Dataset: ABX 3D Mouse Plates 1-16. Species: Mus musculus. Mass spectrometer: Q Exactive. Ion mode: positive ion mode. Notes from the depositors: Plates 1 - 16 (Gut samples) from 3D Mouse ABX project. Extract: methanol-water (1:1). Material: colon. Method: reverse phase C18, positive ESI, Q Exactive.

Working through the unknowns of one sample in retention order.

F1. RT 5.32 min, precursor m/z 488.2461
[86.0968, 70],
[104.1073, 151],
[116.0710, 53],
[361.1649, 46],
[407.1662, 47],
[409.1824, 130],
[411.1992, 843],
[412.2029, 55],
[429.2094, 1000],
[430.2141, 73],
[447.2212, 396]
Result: Small ions: 116.0710 C5H10NO2+, 104.1073 C5H14NO+, 86.0968 C5H12N+.

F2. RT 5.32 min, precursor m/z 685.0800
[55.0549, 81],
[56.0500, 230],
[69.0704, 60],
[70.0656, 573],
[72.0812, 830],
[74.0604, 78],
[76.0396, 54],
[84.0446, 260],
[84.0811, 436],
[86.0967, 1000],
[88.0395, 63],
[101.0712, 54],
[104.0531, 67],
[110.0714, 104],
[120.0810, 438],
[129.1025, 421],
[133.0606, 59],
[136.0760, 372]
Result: Small ions: 136.0760 C8H10NO+, 129.1025 C6H13N2O+, 120.0810 C8H10N+, 110.0714 C5H8N3+, 101.0712 C4H9N2O+, 88.0395 C3H6NO2+, 86.0967 C5H12N+, 84.0811 C5H10N+, 84.0446 C4H6NO+, 76.0396 C2H6NO2+, 74.0604 C3H8NO+, 72.0812 C4H10N+, 70.0656 C4H8N+, 69.0704 C5H9+, 56.0500 C3H6N+, 55.0549 C4H7+. Candidate ion formulas, none certain: C29H21N2O18+, score 0.11.

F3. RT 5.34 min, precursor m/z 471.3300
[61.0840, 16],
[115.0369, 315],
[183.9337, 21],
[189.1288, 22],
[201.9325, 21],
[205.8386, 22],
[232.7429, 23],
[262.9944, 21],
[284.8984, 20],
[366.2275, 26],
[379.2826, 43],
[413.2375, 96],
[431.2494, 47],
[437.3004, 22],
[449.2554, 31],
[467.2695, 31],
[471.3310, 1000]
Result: Likely formula C24H48O7 ([M+Na]+, ion C24H48NaO7+).
Annotated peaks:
- 471.3310 C24H48NaO7+ precursor
- 379.2826 C21H40NaO4+ loss of C3H8O3
- 189.1288 C13H17O+
- 115.0369 C3H8NaO3+

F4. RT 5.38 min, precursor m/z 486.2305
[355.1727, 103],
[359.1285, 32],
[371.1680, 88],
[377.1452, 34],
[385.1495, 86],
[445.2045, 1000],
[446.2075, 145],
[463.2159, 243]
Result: Candidate ion formulas, none certain: C18H36N3O12+, score 0.09.

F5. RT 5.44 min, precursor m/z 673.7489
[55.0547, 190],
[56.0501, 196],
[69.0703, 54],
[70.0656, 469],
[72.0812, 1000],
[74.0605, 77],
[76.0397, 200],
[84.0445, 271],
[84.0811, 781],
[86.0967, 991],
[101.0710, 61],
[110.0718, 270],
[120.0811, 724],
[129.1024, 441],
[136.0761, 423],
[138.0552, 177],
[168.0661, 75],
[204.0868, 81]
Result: Small ions: 168.0661 C8H10NO3+, 138.0552 C7H8NO2+, 136.0761 C8H10NO+, 129.1024 C6H13N2O+, 120.0811 C8H10N+, 110.0718 C5H8N3+, 101.0710 C4H9N2O+, 86.0967 C5H12N+, 84.0811 C5H10N+, 84.0445 C4H6NO+, 76.0397 C2H6NO2+, 74.0605 C3H8NO+, 72.0812 C4H10N+, 70.0656 C4H8N+, 69.0703 C5H9+, 56.0501 C3H6N+, 55.0547 C4H7+.

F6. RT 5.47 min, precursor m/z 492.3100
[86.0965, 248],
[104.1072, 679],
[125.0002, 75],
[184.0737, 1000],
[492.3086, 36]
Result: A weak lead: LPC 16:2, C24H46NO7P, [M+H]+.
Annotated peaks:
- 492.3086 C24H47NO7P+ precursor
- 184.0737 C5H15NO4P+
- 125.0002 C2H6O4P+
- 104.1072 C5H14NO+
- 86.0965 C5H12N+

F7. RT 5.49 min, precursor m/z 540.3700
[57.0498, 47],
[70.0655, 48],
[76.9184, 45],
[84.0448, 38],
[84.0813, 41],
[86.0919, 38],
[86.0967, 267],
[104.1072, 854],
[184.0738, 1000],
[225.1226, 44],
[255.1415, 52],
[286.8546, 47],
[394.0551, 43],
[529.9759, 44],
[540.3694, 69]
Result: Small ions: 104.1072 C5H14NO+, 86.0967 C5H12N+. Candidate ion formulas, none certain: C33H50NO5+, score 0.34.

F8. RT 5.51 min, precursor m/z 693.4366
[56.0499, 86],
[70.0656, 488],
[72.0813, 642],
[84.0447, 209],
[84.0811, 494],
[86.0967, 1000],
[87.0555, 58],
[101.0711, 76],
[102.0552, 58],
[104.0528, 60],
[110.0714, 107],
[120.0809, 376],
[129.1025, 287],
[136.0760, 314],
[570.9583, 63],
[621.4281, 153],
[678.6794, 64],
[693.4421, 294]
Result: Small ions: 136.0760 C8H10NO+, 129.1025 C6H13N2O+, 120.0809 C8H10N+, 110.0714 C5H8N3+, 102.0552 C4H8NO2+, 101.0711 C4H9N2O+, 87.0555 C3H7N2O+, 86.0967 C5H12N+, 84.0811 C5H10N+, 84.0447 C4H6NO+, 72.0813 C4H10N+, 70.0656 C4H8N+, 56.0499 C3H6N+.

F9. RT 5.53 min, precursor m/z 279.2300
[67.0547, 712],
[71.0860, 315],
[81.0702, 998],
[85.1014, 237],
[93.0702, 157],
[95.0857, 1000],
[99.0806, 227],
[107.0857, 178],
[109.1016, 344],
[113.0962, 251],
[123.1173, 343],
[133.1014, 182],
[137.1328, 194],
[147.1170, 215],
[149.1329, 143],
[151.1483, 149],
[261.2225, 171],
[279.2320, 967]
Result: Small ions: 147.1170 C11H15+, 113.0962 C7H13O+, 99.0806 C6H11O+, 85.1014 C6H13+, 71.0860 C5H11+, 67.0547 C5H7+. Candidate ion formulas, none certain: C16H32NaO2+, score 0.17.

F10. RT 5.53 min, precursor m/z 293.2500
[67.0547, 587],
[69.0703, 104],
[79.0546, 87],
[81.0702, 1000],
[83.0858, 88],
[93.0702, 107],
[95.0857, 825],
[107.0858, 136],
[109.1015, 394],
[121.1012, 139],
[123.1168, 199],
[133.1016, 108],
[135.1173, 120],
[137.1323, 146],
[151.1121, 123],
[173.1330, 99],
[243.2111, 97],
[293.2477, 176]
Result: Likely formula C19H32O2 ([M+H]+, ion C19H33O2+).
Annotated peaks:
- 293.2477 C19H33O2+ precursor
- 243.2111 C18H27+ loss of CH6O2
- 151.1121 C10H15O+ loss of C9H18O
- 137.1323 C10H17+ loss of C9H16O2
- 135.1173 C10H15+ loss of C9H18O2
- 133.1016 C10H13+ loss of C9H20O2
- 123.1168 C9H15+ loss of C10H18O2
- 121.1012 C9H13+ loss of C10H20O2
- 109.1015 C8H13+ loss of C11H20O2
- 107.0858 C8H11+ loss of C11H22O2
- 95.0857 C7H11+ loss of C12H22O2
- 93.0702 C7H9+
- 83.0858 C6H11+
- 81.0702 C6H9+
- 79.0546 C6H7+
- 69.0703 C5H9+
- 67.0547 C5H7+

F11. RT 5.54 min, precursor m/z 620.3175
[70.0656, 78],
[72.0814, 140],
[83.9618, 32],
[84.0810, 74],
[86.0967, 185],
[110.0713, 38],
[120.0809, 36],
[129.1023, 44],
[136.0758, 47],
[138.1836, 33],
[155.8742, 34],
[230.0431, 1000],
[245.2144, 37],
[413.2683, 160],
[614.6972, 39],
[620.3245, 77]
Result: Small ions: 86.0967 C5H12N+, 84.0810 C5H10N+, 72.0814 C4H10N+, 70.0656 C4H8N+.

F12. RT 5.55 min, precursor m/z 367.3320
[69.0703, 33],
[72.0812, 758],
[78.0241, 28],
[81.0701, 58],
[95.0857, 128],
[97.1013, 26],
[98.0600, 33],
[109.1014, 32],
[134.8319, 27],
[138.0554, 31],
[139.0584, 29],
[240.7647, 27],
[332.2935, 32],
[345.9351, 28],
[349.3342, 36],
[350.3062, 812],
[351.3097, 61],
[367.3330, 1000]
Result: A weak lead: FA 18:2;O amide of putrescine, C22H42N2O2, [M+H]+.
Annotated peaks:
- 367.3330 C22H43N2O2+ precursor
- 350.3062 C22H40NO2+ loss of NH3
- 98.0600 C5H8NO+
- 95.0857 C7H11+
- 81.0701 C6H9+
- 72.0812 C4H10N+
- 69.0703 C5H9+

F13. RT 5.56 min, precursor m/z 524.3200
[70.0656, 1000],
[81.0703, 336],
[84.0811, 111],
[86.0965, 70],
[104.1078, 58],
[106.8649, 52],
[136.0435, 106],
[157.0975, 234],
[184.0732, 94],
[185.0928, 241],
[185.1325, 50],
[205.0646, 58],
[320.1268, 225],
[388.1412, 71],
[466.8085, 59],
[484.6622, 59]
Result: Small ions: 157.0975 C7H13N2O2+, 104.1078 C5H14NO+, 86.0965 C5H12N+, 84.0811 C5H10N+, 81.0703 C6H9+, 70.0656 C4H8N+.

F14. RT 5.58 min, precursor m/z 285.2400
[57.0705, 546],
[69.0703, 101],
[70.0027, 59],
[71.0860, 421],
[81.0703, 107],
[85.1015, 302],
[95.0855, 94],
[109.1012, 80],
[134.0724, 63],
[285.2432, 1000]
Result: Tentative composition C17H33O3+.
Annotated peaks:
- 285.2432 C17H33O3+ precursor
- 109.1012 C8H13+ loss of C9H20O3
- 95.0855 C7H11+ loss of C10H22O3
- 85.1015 C6H13+
- 81.0703 C6H9+
- 71.0860 C5H11+
- 69.0703 C5H9+
- 57.0705 C4H9+

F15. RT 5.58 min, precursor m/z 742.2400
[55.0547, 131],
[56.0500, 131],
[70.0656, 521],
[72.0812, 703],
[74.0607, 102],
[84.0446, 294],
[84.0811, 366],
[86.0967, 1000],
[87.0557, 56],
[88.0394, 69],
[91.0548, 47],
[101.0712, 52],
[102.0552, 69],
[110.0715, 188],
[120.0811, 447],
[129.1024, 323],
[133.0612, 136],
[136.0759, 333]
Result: Small ions: 136.0759 C8H10NO+, 129.1024 C6H13N2O+, 120.0811 C8H10N+, 110.0715 C5H8N3+, 102.0552 C4H8NO2+, 101.0712 C4H9N2O+, 88.0394 C3H6NO2+, 87.0557 C3H7N2O+, 86.0967 C5H12N+, 84.0811 C5H10N+, 84.0446 C4H6NO+, 74.0607 C3H8NO+, 72.0812 C4H10N+, 70.0656 C4H8N+, 56.0500 C3H6N+, 55.0547 C4H7+.
